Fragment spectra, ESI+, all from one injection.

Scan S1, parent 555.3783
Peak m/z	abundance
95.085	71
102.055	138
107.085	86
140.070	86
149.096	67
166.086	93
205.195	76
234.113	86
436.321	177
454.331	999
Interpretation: Best ion formula, uncertain: C33H51N2O5+. RT = 5.7 min.
Peak assignments: m/z 95.085 C7H11+ | m/z 102.055 C4H8NO2+ | m/z 107.085 C8H11+ | m/z 140.070 C7H10NO2+ | m/z 149.096 C10H13O+ | m/z 166.086 C9H12NO2+ | m/z 205.195 C15H25+ | m/z 234.113 C13H16NO3+ | m/z 436.321 C29H42NO2+ | m/z 454.331 C29H44NO3+

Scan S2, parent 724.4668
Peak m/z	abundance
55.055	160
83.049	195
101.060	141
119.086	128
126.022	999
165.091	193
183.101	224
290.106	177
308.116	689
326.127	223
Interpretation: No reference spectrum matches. Candidate ion formulas, none certain: C36H70NO11S+, score 0.26. By mass alone: 119.086 C9H11+, 101.060 C5H9O2+, 83.049 C5H7O+, 55.055 C4H7+. RT = 5.7 min

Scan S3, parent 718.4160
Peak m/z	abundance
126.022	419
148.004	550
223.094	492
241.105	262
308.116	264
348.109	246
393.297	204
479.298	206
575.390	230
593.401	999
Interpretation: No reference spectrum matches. No formula scored well. RT = 5.5 min

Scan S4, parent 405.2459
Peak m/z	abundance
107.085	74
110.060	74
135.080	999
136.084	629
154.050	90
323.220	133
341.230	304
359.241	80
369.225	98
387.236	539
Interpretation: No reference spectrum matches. No formula scored well. Precursor loses H2O to 387.236, CH2O2 + H2O to 341.230. By mass alone: 154.050 C7H8NO3+, 135.080 C9H11O+, 110.060 C6H8NO+, 107.085 C8H11+. RT = 5.4 min

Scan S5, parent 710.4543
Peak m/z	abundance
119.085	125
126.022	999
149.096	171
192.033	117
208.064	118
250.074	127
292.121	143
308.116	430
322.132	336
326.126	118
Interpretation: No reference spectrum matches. No formula scored well. By mass alone: 149.096 C10H13O+, 119.085 C9H11+. RT = 5.7 min

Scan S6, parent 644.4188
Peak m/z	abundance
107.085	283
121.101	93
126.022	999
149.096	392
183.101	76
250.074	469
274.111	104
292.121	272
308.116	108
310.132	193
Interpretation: Best ion formula, uncertain: C34H62NO8S+. Another ion of the same compound would help confirm this. RT = 5.6 min.
Peak assignments: m/z 107.085 C8H11+ | m/z 126.022 C2H8NO3S+ | m/z 149.096 C10H13O+ | m/z 183.101 C10H15O3+ | m/z 250.074 C9H16NO5S+ | m/z 274.111 C12H20NO4S+ | m/z 292.121 C12H22NO5S+ | m/z 308.116 C12H22NO6S+ | m/z 310.132 C12H24NO6S+

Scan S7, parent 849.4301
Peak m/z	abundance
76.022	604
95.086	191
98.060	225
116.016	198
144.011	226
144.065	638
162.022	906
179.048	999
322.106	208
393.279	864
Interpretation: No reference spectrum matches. No formula scored well. By mass alone: 144.065 C6H10NO3+, 98.060 C5H8NO+, 95.086 C7H11+. RT = 5.6 min

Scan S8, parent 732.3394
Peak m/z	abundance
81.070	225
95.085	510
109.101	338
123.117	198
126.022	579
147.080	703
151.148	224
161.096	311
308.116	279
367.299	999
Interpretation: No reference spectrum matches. Candidate ion formulas, none certain: C42H54NO6S2+, score 0.39. By mass alone: 151.148 C11H19+, 109.101 C8H13+, 95.085 C7H11+, 81.070 C6H9+. RT = 5.7 min

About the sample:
Source given for the study: environmental samples
Acquired on: Q Exactive
Preparation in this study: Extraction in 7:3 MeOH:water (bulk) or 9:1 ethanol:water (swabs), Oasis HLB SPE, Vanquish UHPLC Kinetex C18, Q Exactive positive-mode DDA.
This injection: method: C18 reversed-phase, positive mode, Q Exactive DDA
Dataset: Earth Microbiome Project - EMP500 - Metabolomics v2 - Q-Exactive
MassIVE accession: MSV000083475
